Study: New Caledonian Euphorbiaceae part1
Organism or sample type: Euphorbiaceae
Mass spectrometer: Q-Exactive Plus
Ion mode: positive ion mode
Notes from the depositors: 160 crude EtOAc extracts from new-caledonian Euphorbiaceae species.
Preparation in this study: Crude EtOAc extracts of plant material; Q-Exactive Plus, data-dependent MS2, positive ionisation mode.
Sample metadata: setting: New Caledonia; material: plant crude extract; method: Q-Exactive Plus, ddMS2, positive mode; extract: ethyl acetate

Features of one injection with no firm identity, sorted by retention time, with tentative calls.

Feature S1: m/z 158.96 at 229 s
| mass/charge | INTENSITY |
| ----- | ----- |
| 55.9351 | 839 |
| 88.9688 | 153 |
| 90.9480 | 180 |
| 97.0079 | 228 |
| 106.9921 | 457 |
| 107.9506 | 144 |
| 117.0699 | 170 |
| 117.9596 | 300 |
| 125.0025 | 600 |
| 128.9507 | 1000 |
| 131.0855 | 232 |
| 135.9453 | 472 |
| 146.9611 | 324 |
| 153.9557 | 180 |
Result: Reads as inorganic or metal-containing ion. Estimated probability 0.80.

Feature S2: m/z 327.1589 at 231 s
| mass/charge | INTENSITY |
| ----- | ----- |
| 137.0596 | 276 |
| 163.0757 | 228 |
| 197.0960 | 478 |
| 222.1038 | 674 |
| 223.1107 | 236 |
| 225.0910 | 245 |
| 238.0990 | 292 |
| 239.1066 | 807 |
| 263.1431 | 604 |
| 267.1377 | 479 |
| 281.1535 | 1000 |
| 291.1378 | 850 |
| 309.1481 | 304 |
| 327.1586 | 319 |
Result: Not annotated.

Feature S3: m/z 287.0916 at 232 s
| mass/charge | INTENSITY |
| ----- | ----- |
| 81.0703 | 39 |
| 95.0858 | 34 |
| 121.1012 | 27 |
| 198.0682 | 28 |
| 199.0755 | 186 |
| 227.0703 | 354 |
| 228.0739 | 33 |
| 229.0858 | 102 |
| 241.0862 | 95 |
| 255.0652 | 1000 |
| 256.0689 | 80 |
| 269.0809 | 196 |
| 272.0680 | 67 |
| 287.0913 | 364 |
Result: No annotation.

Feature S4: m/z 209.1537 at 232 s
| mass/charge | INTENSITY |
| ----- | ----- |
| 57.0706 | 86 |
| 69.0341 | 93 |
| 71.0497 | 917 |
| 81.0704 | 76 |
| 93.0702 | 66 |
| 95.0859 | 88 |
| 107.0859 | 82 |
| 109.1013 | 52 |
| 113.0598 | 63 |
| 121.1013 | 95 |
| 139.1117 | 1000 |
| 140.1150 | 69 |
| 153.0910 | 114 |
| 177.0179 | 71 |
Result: By mass alone: 81.0704 C6H9+, 57.0706 C4H9+.

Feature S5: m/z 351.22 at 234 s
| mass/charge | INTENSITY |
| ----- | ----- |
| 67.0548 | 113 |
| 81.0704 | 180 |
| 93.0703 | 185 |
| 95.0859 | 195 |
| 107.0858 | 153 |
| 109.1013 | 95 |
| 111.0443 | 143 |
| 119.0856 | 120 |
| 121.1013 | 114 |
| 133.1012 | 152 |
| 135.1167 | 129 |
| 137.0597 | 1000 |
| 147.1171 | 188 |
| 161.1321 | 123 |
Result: By mass alone: 81.0704 C6H9+, 67.0548 C5H7+.

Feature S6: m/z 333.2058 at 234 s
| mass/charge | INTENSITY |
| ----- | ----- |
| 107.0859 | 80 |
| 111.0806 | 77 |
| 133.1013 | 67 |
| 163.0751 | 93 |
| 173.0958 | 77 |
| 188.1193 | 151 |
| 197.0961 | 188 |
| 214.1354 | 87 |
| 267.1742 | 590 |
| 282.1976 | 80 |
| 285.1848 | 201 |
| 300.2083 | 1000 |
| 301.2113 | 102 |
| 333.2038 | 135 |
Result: Unknown.

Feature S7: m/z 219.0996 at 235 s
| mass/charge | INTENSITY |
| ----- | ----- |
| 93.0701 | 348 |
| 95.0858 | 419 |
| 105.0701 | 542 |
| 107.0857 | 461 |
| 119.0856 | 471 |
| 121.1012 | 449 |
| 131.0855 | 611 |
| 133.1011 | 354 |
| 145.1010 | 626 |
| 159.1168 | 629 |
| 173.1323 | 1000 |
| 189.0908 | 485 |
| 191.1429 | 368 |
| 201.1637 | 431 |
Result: No annotation.

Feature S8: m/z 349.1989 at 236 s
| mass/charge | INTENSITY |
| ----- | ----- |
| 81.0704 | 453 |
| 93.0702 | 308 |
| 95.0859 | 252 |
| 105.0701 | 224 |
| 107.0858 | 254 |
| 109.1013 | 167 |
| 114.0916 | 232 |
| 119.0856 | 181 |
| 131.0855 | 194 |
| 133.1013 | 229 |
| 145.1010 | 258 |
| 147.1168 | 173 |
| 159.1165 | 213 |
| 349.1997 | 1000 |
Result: By mass alone: 81.0704 C6H9+.

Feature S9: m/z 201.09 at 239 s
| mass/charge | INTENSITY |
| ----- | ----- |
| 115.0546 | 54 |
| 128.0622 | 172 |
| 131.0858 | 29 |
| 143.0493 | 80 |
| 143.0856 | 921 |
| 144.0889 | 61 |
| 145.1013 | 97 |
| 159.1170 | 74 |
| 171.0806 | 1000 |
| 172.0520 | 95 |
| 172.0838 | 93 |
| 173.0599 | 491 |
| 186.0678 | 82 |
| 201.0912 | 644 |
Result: No confident match or formula.

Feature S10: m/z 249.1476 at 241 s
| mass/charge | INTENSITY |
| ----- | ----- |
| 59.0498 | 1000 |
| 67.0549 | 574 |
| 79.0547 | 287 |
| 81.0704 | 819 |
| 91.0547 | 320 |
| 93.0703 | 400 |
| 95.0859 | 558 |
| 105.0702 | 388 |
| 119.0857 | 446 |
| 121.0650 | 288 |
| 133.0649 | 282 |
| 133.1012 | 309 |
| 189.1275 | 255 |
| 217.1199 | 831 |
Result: By mass alone: 91.0547 C7H7+, 81.0704 C6H9+, 79.0547 C6H7+, 67.0549 C5H7+, 59.0498 C3H7O+.

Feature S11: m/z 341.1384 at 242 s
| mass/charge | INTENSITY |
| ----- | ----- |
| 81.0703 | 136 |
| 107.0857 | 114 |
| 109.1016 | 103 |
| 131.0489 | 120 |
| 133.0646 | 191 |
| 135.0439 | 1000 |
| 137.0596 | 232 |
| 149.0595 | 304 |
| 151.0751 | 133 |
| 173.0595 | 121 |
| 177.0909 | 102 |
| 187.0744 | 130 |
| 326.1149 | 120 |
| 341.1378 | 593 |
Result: No confident match or formula.

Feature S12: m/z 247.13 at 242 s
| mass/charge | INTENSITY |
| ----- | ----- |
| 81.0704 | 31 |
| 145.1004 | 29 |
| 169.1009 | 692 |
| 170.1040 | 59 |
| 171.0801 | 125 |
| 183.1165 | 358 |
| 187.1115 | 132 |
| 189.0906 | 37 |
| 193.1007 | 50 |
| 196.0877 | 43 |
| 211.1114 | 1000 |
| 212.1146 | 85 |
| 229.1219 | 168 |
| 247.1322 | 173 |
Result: Not annotated.

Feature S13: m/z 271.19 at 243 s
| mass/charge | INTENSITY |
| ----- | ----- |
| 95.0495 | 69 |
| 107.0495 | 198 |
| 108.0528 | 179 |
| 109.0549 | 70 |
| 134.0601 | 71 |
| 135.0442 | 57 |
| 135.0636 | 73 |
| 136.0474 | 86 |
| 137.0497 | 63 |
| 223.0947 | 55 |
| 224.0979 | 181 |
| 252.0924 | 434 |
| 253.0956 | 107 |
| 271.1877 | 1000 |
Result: Not annotated.

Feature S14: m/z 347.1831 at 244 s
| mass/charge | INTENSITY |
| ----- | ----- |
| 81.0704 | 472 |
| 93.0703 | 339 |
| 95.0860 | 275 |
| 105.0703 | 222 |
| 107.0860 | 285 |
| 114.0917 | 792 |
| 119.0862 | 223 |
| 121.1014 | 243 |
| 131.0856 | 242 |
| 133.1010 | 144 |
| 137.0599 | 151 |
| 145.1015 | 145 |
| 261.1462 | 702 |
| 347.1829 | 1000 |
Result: By mass alone: 119.0862 C9H11+, 107.0860 C8H11+, 95.0860 C7H11+, 81.0704 C6H9+.

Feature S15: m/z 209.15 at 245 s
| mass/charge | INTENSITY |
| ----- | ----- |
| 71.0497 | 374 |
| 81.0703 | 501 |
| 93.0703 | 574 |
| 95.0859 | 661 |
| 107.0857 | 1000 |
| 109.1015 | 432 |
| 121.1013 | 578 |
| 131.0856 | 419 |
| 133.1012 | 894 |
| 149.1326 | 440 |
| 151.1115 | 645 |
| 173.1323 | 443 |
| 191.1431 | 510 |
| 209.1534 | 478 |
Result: Unassigned.

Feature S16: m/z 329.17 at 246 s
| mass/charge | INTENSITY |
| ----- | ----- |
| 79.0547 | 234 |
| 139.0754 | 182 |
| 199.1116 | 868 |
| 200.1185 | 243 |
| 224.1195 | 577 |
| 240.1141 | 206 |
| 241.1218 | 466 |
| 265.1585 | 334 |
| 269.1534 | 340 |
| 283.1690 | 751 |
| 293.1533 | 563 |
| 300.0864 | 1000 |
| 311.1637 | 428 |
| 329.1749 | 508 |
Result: Likely calcium adduct ion: CaC15H31NO2S+. Estimated probability 0.51.

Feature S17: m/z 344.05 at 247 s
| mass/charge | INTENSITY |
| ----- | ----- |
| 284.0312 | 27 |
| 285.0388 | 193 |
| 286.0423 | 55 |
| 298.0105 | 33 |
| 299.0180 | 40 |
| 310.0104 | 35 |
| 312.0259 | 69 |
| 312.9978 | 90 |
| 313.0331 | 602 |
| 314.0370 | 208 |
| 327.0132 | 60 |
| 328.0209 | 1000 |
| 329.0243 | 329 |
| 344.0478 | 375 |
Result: Ion C17H11O8+, likely [M+H]+ of C17H10O8; structure open. What was isolated is the M+1 isotope of that ion. Estimated probability 0.84.

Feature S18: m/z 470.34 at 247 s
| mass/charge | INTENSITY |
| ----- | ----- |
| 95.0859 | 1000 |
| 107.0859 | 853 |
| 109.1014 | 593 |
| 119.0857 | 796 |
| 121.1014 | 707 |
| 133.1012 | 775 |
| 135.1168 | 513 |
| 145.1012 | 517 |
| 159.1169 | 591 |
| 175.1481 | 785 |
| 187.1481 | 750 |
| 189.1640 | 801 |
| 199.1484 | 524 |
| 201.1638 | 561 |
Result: Best ion formula, uncertain: C30H45O4+. What was isolated is the M+1 isotope of that ion. Estimated probability 0.81.

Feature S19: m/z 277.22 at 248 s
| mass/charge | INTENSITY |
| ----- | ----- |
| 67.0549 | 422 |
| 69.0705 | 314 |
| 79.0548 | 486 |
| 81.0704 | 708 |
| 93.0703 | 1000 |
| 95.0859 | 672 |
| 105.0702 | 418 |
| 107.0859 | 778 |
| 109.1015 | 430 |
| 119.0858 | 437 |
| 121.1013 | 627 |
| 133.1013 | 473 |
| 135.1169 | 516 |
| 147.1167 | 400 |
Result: By mass alone: 69.0705 C5H9+, 67.0549 C5H7+.

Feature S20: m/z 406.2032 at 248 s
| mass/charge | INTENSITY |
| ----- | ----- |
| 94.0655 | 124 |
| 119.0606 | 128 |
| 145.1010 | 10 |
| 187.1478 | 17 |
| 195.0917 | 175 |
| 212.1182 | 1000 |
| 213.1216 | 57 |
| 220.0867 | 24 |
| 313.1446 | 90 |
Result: No confident match or formula.

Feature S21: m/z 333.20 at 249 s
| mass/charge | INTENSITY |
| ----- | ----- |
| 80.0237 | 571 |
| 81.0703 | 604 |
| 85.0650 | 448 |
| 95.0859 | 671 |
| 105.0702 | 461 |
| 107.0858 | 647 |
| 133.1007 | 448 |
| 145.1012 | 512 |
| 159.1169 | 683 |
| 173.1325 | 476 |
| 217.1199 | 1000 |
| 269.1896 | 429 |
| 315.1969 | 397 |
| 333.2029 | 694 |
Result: By mass alone: 81.0703 C6H9+.

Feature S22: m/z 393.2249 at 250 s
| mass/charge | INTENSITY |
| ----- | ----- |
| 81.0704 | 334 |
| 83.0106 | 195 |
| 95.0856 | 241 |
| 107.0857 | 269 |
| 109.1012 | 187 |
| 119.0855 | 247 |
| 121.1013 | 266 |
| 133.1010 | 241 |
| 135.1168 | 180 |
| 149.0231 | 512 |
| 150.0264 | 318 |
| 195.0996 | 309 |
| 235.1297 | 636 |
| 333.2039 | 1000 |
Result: By mass alone: 81.0704 C6H9+.

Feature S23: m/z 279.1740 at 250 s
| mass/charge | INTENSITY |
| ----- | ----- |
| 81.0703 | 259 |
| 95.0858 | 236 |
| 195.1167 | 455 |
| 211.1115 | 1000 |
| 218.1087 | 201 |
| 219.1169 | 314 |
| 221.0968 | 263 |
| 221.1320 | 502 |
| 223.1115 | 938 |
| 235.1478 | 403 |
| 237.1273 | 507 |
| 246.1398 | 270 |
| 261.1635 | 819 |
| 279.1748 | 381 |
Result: By mass alone: 81.0703 C6H9+.

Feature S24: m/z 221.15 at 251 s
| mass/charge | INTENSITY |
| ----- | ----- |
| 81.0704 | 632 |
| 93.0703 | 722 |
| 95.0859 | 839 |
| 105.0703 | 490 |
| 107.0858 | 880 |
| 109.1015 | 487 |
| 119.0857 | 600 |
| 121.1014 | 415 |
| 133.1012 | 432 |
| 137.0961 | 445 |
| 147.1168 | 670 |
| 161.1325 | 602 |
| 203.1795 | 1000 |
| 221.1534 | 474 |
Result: By mass alone: 81.0704 C6H9+.

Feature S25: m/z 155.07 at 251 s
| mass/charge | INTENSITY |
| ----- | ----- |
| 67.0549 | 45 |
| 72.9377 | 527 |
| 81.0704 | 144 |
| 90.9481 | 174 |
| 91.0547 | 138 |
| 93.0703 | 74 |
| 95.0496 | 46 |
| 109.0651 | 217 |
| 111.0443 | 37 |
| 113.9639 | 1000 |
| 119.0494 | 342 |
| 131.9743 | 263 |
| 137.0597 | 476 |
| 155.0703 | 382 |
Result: By mass alone: 93.0703 C7H9+, 91.0547 C7H7+, 81.0704 C6H9+.

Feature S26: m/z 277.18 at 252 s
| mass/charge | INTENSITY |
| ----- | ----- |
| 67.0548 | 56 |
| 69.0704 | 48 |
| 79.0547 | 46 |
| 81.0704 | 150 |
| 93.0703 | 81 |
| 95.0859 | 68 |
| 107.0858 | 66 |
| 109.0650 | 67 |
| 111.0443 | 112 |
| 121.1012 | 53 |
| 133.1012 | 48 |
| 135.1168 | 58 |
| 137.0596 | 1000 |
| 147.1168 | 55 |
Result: By mass alone: 81.0704 C6H9+, 67.0548 C5H7+. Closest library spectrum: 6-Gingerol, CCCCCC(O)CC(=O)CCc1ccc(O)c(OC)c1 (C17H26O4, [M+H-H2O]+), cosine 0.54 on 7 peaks; too weak to name it.

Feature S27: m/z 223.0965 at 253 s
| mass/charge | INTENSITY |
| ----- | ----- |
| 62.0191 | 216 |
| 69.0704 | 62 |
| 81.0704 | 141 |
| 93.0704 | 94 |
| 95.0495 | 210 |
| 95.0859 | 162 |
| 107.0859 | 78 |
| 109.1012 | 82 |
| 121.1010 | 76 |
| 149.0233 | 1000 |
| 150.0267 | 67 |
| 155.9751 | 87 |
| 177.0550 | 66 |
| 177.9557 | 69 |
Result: By mass alone: 93.0704 C7H9+, 81.0704 C6H9+, 69.0704 C5H9+.

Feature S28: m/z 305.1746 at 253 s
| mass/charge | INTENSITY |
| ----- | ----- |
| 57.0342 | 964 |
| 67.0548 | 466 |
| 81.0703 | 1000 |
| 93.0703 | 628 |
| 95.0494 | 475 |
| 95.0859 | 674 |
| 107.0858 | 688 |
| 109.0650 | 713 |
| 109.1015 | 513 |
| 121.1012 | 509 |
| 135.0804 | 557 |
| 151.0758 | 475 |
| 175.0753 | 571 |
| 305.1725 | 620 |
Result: By mass alone: 81.0703 C6H9+, 67.0548 C5H7+, 57.0342 C3H5O+.

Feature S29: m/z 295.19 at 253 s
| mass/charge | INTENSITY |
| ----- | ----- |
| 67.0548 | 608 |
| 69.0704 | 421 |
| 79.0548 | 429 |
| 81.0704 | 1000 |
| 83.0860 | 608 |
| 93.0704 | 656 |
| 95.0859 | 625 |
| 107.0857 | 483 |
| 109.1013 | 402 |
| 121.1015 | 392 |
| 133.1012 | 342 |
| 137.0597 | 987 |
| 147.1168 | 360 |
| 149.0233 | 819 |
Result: By mass alone: 93.0704 C7H9+, 83.0860 C6H11+, 81.0704 C6H9+, 79.0548 C6H7+, 69.0704 C5H9+, 67.0548 C5H7+.
